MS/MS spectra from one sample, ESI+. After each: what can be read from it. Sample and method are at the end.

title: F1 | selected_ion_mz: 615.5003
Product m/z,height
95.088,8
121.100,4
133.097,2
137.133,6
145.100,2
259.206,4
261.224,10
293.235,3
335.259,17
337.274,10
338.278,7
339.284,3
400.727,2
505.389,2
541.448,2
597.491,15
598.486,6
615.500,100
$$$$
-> Likely formula C39H66O5 ([M+H]+, ion C39H67O5+). Class: Glycerolipids. Estimated probability 0.83. It comes off at 12.5 min.
Assigned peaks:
  615.500: precursor
  597.491: C39H65O4+
  505.389: C31H53O5+
  337.274: C21H37O3+
  335.259: C21H35O3+
  259.206: C18H27O+
  145.100: C11H13+
  137.133: C10H17+
  121.100: C9H13+

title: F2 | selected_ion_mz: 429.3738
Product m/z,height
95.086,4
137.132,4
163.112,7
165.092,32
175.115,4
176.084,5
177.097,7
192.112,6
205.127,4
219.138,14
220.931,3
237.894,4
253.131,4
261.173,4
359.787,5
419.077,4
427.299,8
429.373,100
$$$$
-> Best ion formula, uncertain: C29H49O2+. Estimated probability 0.61. It comes off at 12.6 min.
Assigned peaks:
  429.373: precursor
  219.138: C14H19O2+
  165.092: C10H13O2+
  163.112: C11H15O+
  137.132: C10H17+
  95.086: C7H11+

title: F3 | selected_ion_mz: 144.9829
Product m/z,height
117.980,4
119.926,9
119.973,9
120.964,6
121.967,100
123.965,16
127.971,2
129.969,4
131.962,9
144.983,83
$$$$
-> Likely inorganic or metal-containing ion. Estimated probability 0.80. It comes off at 12.7 min.

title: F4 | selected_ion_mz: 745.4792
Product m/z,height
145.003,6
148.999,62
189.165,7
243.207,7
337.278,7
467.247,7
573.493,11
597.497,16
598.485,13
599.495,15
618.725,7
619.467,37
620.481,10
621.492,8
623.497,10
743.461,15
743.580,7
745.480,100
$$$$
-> No confident formula. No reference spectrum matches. It comes off at 12.9 min.

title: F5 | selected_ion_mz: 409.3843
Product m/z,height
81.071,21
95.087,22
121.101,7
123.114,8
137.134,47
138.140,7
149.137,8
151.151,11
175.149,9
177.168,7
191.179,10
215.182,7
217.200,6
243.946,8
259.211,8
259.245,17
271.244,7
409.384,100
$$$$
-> The ion is C30H49+. A better scan would help confirm this. It comes off at 12.9 min.

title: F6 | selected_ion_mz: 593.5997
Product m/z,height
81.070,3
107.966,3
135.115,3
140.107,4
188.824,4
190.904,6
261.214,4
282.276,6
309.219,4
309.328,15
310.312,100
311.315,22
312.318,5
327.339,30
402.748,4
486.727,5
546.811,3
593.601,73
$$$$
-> [M+H]+ of C38H76N2O2; probably CCCCCCCCCCCCCCCCCC(=O)NCCNC(=O)CCCCCCCCCCCCCCCCC or a near isomer. Class: Fatty Acyls. Estimated probability 0.70. It comes off at 12.9 min.
Chance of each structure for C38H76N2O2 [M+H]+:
  0.70 CCCCCCCCCCCCCCCCCC(=O)NCCNC(=O)CCCCCCCCCCCCCCCCC
  0.30 none of these
Assigned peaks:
  593.601: precursor
  327.339: C20H43N2O+
  310.312: C20H40NO+
  309.328: C20H41N2+

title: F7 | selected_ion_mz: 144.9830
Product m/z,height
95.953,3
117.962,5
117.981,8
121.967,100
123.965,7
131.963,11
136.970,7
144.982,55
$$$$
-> Best ion formula, uncertain: C2H7ClO3P+. A better scan would help confirm this. Much of the strong signal is not assigned to this ion. It comes off at 12.8 min.

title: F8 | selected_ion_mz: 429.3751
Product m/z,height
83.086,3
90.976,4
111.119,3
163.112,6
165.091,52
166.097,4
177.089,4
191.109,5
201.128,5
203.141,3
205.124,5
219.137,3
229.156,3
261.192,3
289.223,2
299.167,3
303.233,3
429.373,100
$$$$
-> The ion is C29H49O2+. Class: Prenol lipids. A better scan would help confirm this. Estimated probability 0.97. It comes off at 12.7 min.
Chance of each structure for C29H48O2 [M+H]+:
  0.24 Cc1c(C)c2c(c(C)c1O)C=CC(C)(CCCC(C)CCCC(C)CCCC(C)C)O2
  0.04 C=C(C)C(CCC(C)CCCC(C)C)CCC1(C)CCc2c(C)c(O)c(C)c(C)c2O1
  0.72 none of these
Assigned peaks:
  429.373: precursor
  303.233: C20H31O2+
  229.156: C16H21O+
  219.137: C14H19O2+
  205.124: C13H17O2+
  203.141: C14H19O+
  201.128: C14H17O+
  165.091: C10H13O2+
  163.112: C11H15O+
  83.086: C6H11+

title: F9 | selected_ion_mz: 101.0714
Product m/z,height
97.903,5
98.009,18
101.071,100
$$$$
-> The ion is C4H9N2O+. A better scan would help confirm this. It comes off at 12.6 min.

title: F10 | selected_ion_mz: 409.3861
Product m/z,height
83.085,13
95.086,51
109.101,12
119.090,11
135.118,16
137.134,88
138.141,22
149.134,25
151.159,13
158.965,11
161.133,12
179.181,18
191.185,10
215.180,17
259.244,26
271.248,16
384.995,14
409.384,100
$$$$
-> The ion is C30H49+. A better scan would help confirm this. It comes off at 12.9 min.

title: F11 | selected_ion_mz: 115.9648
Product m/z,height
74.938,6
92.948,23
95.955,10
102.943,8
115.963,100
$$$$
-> Likely inorganic or metal-containing ion. Estimated probability 0.80. It comes off at 12.7 min.

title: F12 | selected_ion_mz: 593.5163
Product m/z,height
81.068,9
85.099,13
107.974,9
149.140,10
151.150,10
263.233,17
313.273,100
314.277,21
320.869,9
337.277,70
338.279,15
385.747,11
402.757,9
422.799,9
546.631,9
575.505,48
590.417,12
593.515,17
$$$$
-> Best ion formula, uncertain: C37H69O5+. It comes off at 12.7 min.

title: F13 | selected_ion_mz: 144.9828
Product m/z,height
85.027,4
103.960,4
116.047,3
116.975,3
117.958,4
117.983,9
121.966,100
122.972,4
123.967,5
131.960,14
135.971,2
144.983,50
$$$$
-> Likely inorganic or metal-containing ion. Estimated probability 0.80. It comes off at 12.8 min.

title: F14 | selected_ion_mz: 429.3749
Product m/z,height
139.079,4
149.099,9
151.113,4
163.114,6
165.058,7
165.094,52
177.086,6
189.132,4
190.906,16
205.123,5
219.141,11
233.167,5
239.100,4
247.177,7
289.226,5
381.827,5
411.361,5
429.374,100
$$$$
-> The ion is C29H49O2+. A better scan would help confirm this. It comes off at 12.8 min.

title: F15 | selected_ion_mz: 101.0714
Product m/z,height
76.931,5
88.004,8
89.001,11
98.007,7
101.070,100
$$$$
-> Best ion formula, uncertain: C4H9N2O+. A better scan would help confirm this. It comes off at 12.5 min.

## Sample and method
Sample origin: Citrus sinensis
Instrument: maXis 4G
Preparation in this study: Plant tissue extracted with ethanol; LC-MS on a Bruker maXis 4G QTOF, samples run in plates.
Strain: Hamlin
Hlb disease rating: 3.5
Health: Sick
Genotype: rootstock: Swingle
Material: Leaf
Data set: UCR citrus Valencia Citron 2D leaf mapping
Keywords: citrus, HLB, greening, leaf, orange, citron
